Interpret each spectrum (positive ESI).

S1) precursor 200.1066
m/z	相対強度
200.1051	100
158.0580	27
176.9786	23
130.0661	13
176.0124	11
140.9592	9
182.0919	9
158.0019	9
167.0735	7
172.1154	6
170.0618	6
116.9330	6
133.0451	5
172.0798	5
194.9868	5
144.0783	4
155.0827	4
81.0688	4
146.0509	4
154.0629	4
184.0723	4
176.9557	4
Ion formula probably C13H14NO+. RT 284 s.

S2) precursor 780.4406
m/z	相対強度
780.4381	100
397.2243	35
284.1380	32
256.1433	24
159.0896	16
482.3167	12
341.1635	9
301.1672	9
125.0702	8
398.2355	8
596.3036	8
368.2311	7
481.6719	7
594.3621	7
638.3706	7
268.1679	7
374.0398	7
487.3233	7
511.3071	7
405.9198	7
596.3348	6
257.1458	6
C39H58N9O8+; most likely C39H57N9O8 as [M+H]+. No structure assigned. Class: Carboxylic acids and derivatives. A better scan would help confirm this. Estimated probability 0.87. RT 284 s.
Peak formulas, by exact mass: 780.4381 precursor | 256.1433 C15H18N3O+ | 125.0702 C6H9N2O+

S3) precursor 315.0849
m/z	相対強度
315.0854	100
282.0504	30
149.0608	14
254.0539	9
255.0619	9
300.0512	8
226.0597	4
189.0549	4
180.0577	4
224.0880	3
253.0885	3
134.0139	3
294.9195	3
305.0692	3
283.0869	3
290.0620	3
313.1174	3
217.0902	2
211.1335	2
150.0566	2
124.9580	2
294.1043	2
C17H15O6+; most likely C17H14O6 as [M+H]+. No structure assigned. A better scan would help confirm this. Estimated probability 0.76. RT 286 s.
Peak formulas, by exact mass: 315.0854 precursor | 189.0549 C11H9O3+ (C6H6O3 lost) | 149.0608 C9H9O2+ (C8H6O4 lost)

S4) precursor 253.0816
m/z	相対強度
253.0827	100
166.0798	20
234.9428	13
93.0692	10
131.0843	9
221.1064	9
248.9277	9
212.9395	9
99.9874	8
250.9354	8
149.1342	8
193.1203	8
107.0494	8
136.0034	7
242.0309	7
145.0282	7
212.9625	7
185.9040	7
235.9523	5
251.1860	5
Ion formula probably C14H14NaO3+. This ion alone may not settle the call. RT 286 s.

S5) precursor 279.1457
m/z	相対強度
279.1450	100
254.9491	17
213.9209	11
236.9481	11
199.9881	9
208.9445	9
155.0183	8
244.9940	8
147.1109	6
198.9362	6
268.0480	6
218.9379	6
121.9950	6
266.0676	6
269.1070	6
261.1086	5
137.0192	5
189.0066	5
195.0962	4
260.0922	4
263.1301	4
Composition C16H20N2NaO+; not identified further. This ion alone may not settle the call. RT 286 s.

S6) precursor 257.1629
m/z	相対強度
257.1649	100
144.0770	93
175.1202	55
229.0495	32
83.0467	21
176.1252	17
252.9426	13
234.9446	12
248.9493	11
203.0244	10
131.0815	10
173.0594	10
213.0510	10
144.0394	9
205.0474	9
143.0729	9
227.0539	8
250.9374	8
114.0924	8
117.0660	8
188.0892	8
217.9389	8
Composition C16H21N2O+; not identified further. A better scan would help confirm this. Some main peaks are unassigned, so the spectrum may be mixed. RT 287 s.

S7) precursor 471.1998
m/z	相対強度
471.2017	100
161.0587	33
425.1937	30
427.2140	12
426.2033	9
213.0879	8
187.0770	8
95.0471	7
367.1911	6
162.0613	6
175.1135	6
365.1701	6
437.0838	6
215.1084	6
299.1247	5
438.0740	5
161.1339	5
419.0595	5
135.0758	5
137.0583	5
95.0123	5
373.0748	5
Likely Limonin, CC1(C)OC2CC(=O)OCC23C1CC(=O)C1(C)C3CCC2(C)C(c3ccoc3)OC(=O)C3OC321 or a close isomer (C26H30O8, [M+H]+). Estimated probability 0.89. RT 292 s.
Candidates for C26H30O8 [M+H]+, with the chance of each: Limonin, CC1(C)OC2CC(=O)OCC23C1CC(=O)C1(C)C3CCC2(C)C(c3ccoc3)OC(=O)C3OC321 (0.35) | CC12COC3C1C(C)(C=CC(=O)O2)C1CCC2(C)C(c4ccoc4)OC(=O)C4OC42C1(C)C3O (0.10) | CC1(O)CC2CC(=O)OCC23C1CC(=O)C1(C)C3CCC2(C)C(c3ccoc3)OC(=O)C3OC321 (0.10) | CC1(C)OC2CC(=O)OCC23C1CC(=O)C1(C)C3CCC2(C)C(c3ccco3)OC(=O)C3OC321 (0.05) | CC1(C)OC2CCC(=O)OC23C1CC(=O)C1(C)C3CCC2(C)C(c3ccoc3)OC(=O)C3OC321 (0.05) | not listed (0.35)
Peak formulas, by exact mass: 471.2017 precursor | 427.2140 C25H31O6+ (CO2 lost) | 425.1937 C25H29O6+ (CH2O2 lost) | 367.1911 C23H27O4+ (C3H4O4 lost) | 299.1247 C18H19O4+ (C8H12O4 lost) | 215.1084 C14H15O2+ | 161.0587 C10H9O2+ | 137.0583 C8H9O2+ | 95.0123 C5H3O2+

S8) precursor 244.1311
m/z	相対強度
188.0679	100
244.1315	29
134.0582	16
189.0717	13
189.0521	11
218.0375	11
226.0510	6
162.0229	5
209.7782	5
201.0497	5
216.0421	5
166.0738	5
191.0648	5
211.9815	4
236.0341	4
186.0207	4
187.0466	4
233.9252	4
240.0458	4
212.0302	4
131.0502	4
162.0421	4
Composition C15H18NO2+; not identified further. A better scan would help confirm this. Some main peaks are unassigned, so the spectrum may be mixed. RT 292 s.

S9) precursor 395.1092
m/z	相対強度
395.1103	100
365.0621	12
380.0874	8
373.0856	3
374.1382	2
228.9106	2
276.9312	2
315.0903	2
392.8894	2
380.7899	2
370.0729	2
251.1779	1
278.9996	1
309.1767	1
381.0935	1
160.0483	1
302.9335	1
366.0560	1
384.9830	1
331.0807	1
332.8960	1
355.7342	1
Ion formula probably C20H20NaO7+. RT 293 s.

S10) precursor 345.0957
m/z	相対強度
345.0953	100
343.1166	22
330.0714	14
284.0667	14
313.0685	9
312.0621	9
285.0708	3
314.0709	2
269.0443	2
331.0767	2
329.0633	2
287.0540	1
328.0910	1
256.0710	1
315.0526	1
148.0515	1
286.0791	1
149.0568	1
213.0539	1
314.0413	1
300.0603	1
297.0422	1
Composition C18H17O7+; not identified further. Class: Flavonoids. Estimated probability 1.00. RT 293 s.
Peak formulas, by exact mass: 345.0953 precursor | 329.0633 C17H13O7+ (CH4 lost) | 315.0526 C16H11O7+ (C2H6 lost) | 313.0685 C17H13O6+ (CH4O lost) | 287.0540 C15H11O6+ (C3H6O lost) | 269.0443 C15H9O5+ (C3H8O2 lost)

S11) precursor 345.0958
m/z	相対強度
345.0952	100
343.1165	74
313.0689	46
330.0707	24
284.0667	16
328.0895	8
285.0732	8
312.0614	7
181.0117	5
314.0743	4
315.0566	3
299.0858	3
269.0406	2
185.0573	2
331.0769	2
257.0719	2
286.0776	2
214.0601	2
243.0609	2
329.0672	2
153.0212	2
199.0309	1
Composition C18H17O7+; not identified further. Class: Flavonoids. Estimated probability 1.00. RT 296 s.
Peak formulas, by exact mass: 345.0952 precursor | 313.0689 C17H13O6+ (CH4O lost) | 285.0732 C16H13O5+ (C2H4O2 lost) | 181.0117 C8H5O5+ (C10H12O2 lost)

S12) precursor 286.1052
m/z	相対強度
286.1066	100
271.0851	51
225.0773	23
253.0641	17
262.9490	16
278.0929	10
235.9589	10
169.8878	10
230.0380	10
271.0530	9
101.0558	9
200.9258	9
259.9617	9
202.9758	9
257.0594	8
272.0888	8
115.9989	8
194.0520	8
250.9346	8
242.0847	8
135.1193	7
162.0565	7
Composition C16H16NO4+; not identified further. A better scan would help confirm this. RT 296 s.

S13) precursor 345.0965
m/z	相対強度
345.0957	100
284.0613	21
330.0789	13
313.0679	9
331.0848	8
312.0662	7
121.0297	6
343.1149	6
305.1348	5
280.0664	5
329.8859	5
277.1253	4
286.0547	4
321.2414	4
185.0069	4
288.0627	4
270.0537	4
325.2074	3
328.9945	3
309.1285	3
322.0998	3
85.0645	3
Ion formula probably C18H17O7+. RT 298 s.

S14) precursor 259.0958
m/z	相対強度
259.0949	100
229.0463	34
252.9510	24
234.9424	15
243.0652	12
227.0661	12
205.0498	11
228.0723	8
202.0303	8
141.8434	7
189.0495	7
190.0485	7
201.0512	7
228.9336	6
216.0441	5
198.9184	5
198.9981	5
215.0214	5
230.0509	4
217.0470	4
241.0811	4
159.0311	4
Composition C15H15O4+; not identified further. RT 299 s.

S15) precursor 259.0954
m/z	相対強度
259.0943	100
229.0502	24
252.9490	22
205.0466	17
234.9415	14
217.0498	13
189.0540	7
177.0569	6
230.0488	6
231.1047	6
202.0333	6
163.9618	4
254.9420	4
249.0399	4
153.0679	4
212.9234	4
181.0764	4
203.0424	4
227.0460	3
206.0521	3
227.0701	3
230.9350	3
Composition C15H15O4+; not identified further. A better scan would help confirm this. RT 301 s.

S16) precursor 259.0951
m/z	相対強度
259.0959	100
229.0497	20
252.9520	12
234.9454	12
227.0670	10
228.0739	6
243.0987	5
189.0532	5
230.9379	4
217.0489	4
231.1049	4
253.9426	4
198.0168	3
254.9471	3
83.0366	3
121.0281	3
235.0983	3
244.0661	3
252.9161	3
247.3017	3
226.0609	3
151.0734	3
Composition C15H15O4+; not identified further. A better scan would help confirm this. RT 302 s.

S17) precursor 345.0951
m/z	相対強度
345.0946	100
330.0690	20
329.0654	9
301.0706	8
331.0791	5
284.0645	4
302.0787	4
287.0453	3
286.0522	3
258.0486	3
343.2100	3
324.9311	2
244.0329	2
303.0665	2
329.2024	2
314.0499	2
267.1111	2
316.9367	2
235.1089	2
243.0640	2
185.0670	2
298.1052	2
Composition C18H17O7+; not identified further. A better scan would help confirm this. RT 304 s.

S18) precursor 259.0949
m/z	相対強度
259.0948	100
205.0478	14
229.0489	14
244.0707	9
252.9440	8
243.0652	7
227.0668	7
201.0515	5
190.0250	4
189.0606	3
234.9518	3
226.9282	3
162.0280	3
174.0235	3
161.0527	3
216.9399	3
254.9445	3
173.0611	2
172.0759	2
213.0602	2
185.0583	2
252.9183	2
Ion formula probably C15H15O4+. RT 306 s.

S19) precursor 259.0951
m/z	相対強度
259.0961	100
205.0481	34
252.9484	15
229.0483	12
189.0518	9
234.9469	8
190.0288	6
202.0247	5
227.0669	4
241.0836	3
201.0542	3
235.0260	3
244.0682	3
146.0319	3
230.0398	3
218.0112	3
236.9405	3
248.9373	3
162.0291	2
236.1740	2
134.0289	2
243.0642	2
Ion formula probably C15H15O4+. A better scan would help confirm this. Estimated probability 0.84. RT 307 s.
Candidates for C15H14O4 [M+H]+, with the chance of each: Xanthoxyletin, COc1c2c(cc3oc(=O)ccc13)OC(C)(C)C=C2 (0.13) | 4-methoxy-8,8-dimethylpyrano[2,3-f]chromen-2-one, COc1cc(=O)oc2c3c(ccc12)OC(C)(C)C=C3 (0.05) | 5-Methoxyseselin, COc1cc2c(c3oc(=O)ccc13)C=CC(C)(C)O2 (0.04) | not listed (0.78)
Peak formulas, by exact mass: 259.0961 precursor | 243.0642 C14H11O4+ (CH4 lost) | 241.0836 C15H13O3+ (H2O lost) | 229.0483 C13H9O4+ (C2H6 lost) | 205.0481 C11H9O4+ (C4H6 lost) | 201.0542 C12H9O3+ (C3H6O lost)

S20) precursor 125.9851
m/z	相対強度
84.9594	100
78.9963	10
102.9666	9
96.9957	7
Reads as calcium adduct ion (CaC3H4NO2+). Estimated probability 0.89. RT 307 s.

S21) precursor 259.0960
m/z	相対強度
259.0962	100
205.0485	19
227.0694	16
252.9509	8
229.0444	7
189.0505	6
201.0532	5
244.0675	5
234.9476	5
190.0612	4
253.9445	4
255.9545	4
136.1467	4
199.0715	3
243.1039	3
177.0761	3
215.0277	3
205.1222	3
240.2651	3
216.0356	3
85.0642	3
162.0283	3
Ion formula probably C15H15O4+. RT 308 s.

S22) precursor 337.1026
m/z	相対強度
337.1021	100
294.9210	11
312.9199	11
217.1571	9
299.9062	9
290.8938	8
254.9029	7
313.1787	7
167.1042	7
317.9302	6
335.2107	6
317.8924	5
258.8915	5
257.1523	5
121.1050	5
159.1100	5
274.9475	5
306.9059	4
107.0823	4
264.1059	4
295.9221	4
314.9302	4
Ion formula probably C18H18NaO5+. This ion alone may not settle the call. RT 308 s.

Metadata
Sample origin: Citrus sinensis
MS platform: maXis 4G
Preparation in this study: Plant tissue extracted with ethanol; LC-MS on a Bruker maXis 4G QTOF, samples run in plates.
Genotype: rootstock: Cleopatra Mandarin
Hlb disease rating: 3
Strain: Temple
Material: Budwood
Dataset: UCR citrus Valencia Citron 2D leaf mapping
